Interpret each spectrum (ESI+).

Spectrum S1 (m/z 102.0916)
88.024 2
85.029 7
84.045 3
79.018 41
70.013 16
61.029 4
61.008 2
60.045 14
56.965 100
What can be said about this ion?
Tentative composition C5H12NO+. This ion alone may not settle the call. Some main peaks are unassigned, so the spectrum may be mixed. Eluted at 5.8 min.

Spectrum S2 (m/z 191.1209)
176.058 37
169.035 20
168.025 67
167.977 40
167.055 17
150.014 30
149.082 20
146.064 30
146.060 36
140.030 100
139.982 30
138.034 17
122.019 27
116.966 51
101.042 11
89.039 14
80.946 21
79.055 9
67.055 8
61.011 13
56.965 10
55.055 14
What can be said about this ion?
Precursor loses C2H7N to 146.064. Low-mass fragments fit 55.055 C4H7+. Eluted at 5.8 min.

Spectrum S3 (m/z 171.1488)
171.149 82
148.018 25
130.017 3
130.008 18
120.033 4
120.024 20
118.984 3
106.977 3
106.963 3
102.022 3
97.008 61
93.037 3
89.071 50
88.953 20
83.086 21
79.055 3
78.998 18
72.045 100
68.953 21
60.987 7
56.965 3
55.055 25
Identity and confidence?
Tentatively 3-Cyclohexyl-1,1-dimethylurea, CN(C)C(=O)NC1CCCCC1 (C9H18N2O, [M+H]+). Estimated probability 0.51. Eluted at 5.8 min.
Possible structures for C9H18N2O [M+H]+ (probability): 3-Cyclohexyl-1,1-dimethylurea, CN(C)C(=O)NC1CCCCC1 (0.51); not listed (0.49)

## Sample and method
Organism or sample type: Arabidopsis thaliana
Mass spectrometer: Q Exactive
Study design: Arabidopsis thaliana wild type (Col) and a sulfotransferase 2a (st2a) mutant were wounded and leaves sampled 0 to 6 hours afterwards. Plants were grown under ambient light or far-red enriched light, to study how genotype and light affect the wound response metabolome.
Setting: ambient light
Time: 0 h after wounding
Treatment: wounding
Material: leaves
Genotype: sulfotransferase 2a mutant
Method: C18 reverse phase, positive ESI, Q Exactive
Extract: methanol-water (1:1)
Study: Athaliana WT mutant 0-6h positive mode
